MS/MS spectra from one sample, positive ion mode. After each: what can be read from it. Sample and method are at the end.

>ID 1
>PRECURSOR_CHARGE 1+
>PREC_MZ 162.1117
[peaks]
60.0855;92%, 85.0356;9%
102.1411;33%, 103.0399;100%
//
Tentative composition C7H16NO3+. This scan alone may not settle the call. Much of the strong signal is not assigned to this ion. RT 2.0 min.

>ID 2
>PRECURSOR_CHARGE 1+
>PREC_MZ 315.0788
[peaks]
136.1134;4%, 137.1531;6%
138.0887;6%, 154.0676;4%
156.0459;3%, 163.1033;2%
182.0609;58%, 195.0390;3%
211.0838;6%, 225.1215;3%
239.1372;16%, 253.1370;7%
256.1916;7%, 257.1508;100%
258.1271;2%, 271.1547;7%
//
Tentative composition C10H16N2NaO8+. This scan alone may not settle the call. Much of the strong signal is not assigned to this ion. RT 1.9 min.

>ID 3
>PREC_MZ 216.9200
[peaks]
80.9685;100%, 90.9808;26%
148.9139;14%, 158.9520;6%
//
Likely inorganic or metal-containing ion. This scan alone may not settle the call. RT 1.9 min.

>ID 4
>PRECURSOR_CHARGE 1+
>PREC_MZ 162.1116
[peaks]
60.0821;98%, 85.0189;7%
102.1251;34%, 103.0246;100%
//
Composition C7H16NO3+; not identified further. This scan alone may not settle the call. Much of the strong signal is not assigned to this ion. RT 1.9 min.

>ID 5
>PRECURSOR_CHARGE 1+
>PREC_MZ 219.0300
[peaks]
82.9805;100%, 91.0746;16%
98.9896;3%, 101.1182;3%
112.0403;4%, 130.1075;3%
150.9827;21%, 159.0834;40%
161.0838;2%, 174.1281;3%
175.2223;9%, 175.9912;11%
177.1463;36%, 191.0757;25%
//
Likely inorganic or metal-containing ion. This scan alone may not settle the call. RT 1.9 min.

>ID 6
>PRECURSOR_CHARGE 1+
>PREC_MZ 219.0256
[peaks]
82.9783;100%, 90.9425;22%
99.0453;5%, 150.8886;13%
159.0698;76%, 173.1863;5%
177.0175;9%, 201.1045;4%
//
Likely inorganic or metal-containing ion. This scan alone may not settle the call. RT 1.9 min.

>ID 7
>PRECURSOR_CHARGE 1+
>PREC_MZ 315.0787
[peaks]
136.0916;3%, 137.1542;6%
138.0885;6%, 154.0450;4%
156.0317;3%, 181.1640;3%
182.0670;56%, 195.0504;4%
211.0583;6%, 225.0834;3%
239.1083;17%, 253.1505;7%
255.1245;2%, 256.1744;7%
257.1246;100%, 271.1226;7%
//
Tentative composition C10H16N2NaO8+. This scan alone may not settle the call. Much of the strong signal is not assigned to this ion. RT 1.9 min.

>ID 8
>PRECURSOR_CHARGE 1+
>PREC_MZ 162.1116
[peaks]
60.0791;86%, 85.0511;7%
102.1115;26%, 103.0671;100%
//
Tentative composition C7H16NO3+. This scan alone may not settle the call. Much of the strong signal is not assigned to this ion. RT 1.9 min.

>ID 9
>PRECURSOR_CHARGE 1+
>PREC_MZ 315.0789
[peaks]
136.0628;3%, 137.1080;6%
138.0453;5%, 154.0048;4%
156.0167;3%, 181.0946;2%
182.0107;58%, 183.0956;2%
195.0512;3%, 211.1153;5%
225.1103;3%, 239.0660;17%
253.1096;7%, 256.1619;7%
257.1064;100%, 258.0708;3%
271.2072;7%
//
Composition C10H16N2NaO8+; not identified further. This scan alone may not settle the call. Much of the strong signal is not assigned to this ion. RT 2.0 min.

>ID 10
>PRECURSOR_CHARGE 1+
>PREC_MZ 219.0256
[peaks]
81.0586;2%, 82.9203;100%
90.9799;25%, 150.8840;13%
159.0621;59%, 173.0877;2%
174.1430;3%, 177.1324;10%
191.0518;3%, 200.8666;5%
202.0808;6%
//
Likely inorganic or metal-containing ion. This scan alone may not settle the call. RT 1.9 min.

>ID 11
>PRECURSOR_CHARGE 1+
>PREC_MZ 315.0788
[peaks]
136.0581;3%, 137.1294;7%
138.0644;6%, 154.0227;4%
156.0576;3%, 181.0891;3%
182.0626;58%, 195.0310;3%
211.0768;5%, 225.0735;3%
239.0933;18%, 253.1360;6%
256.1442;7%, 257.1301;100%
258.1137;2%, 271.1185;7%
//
Tentative composition C10H16N2NaO8+. This scan alone may not settle the call. Much of the strong signal is not assigned to this ion. RT 2.0 min.

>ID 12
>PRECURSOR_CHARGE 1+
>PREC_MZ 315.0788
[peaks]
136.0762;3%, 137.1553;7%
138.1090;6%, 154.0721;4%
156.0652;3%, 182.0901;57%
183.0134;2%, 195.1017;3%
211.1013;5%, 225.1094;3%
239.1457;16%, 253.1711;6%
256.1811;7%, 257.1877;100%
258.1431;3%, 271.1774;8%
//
Composition C10H16N2NaO8+; not identified further. This scan alone may not settle the call. Much of the strong signal is not assigned to this ion. RT 2.0 min.

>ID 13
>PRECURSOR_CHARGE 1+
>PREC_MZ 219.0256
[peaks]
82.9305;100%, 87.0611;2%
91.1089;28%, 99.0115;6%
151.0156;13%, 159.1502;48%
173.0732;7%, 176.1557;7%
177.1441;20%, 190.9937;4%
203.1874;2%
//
Likely inorganic or metal-containing ion. This scan alone may not settle the call. RT 1.9 min.

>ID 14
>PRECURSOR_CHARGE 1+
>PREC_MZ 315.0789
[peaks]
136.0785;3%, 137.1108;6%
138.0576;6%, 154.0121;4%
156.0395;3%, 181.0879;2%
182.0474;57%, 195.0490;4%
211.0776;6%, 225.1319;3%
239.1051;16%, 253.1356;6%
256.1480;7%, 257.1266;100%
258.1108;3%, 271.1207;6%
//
Tentative composition C10H16N2NaO8+. This scan alone may not settle the call. Much of the strong signal is not assigned to this ion. RT 2.0 min.

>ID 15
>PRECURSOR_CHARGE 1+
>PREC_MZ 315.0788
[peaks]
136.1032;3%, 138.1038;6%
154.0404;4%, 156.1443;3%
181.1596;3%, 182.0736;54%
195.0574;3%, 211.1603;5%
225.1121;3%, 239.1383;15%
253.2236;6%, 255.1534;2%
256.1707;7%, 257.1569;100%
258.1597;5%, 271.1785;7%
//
Tentative composition C10H16N2NaO8+. This scan alone may not settle the call. Much of the strong signal is not assigned to this ion. RT 1.9 min.

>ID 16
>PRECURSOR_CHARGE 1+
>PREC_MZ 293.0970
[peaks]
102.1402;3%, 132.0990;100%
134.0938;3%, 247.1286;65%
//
Composition C10H17N2O8+; not identified further. This scan alone may not settle the call. RT 2.0 min.

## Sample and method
Organism: Homo sapiens
Instrument: LTQ Orbitrap Velos (Thermo Scientific)
Material: maternal plasma
Data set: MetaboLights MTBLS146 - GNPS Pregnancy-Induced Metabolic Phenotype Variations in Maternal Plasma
Tags: Homo sapiens
Repository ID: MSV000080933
